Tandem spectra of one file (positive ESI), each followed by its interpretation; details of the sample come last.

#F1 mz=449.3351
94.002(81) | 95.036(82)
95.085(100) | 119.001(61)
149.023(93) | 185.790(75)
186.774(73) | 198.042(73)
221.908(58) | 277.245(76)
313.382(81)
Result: Tentatively 4-(octadecanoylcarbamoyl)benzoic acid, CCCCCCCCCCCCCCCCCC(=O)NC(=O)c1ccc(C(=O)O)cc1 or a related isomer (C26H41NO4, [M+NH4]+). RT 4941 s.

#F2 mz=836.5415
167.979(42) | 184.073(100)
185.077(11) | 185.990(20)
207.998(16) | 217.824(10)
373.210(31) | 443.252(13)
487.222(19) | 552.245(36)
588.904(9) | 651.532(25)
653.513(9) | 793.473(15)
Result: Ion formula probably C46H79NO10P+. Confidence 0.55. RT 4923 s.
Annotated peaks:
- m/z 552.245 C28H41O9P+•
- m/z 373.210 C18H31NO7+•
- m/z 184.073 C5H15NO4P+

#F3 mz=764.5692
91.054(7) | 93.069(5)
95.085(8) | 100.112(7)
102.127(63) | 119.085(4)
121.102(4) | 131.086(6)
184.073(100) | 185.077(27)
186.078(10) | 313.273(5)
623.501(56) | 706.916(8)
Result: By mass alone: 131.086 C10H11+, 102.127 C6H16N+, 100.112 C6H14N+, 95.085 C7H11+, 93.069 C7H9+, 91.054 C7H7+. Formula: undetermined. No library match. RT 4945 s.

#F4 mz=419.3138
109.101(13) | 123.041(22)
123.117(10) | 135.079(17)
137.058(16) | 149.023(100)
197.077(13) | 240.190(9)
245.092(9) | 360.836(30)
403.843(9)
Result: C26H43O4+; most likely C26H42O4 as [M+H]+. No structure assigned. Likely class: Benzene and substituted derivatives. Confidence 0.87. RT 4913 s.
Annotated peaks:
- m/z 149.023 C8H5O3+
- m/z 135.079 C9H11O+
- m/z 123.117 C9H15+
- m/z 109.101 C8H13+
Chance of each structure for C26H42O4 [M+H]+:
- Diisononyl phthalate, CC(C)CCCCCCOC(=O)c1ccccc1C(=O)OCCCCCCC(C)C 0.30
- something else 0.70

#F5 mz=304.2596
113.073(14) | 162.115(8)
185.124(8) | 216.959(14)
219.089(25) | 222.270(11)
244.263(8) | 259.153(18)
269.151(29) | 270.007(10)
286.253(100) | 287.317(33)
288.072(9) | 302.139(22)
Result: Ion formula C18H35NNaO+; adduct and structure open. This ion alone may not settle the call. RT 4907 s.

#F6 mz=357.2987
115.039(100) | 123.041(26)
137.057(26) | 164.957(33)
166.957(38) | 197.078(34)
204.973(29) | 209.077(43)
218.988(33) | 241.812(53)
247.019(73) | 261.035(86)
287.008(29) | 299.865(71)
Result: C21H41O4+; most likely C21H40O4 as [M+H]+. No structure assigned. Some main peaks are unassigned, so the spectrum may be mixed. RT 4947 s.

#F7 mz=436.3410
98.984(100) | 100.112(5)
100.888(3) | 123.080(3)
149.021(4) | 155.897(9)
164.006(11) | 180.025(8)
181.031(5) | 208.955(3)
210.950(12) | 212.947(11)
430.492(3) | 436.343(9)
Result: Ion formula probably C26H46NO4+. This scan alone may not settle the call. Some main peaks are unassigned, so the spectrum may be mixed. RT 4925 s.

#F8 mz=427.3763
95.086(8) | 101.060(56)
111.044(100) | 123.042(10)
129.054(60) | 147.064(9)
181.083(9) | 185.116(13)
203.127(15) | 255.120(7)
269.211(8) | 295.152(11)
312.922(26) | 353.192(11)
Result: C26H51O4+; most likely C26H50O4 as [M+H]+. No structure assigned. Likely class: Fatty Acyls. Confidence 0.93. RT 4907 s.
Annotated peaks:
- m/z 269.211 C16H29O3+
- m/z 203.127 C10H19O4+
- m/z 147.064 C6H11O4+
- m/z 129.054 C6H9O3+
- m/z 111.044 C6H7O2+
- m/z 101.060 C5H9O2+
- m/z 95.086 C7H11+
Chance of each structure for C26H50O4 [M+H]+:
- bis(8-methylnonyl) hexanedioate, CC(C)CCCCCCCOC(=O)CCCCC(=O)OCCCCCCCC(C)C 0.21
- didecyl hexanedioate, CCCCCCCCCCOC(=O)CCCCC(=O)OCCCCCCCCCC 0.08
- bis(5-methyl-2-propan-2-ylhexyl) hexanedioate, CC(C)CCC(COC(=O)CCCCC(=O)OCC(CCC(C)C)C(C)C)C(C)C 0.03
- something else 0.68

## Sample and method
Source: Mus musculus
Acquired on: LTQ Orbitrap Velos
This injection: extract: MPLEx chloroform/methanol, lipid phase; treatment: mock (PBS); material: brain cortex; strain: C57BL/6J; time: 4 days; method: LC-MS/MS lipidomics, positive mode, C18 150 mm
Data set: Mouse cortex lipidome response to West Nile Virus
Repository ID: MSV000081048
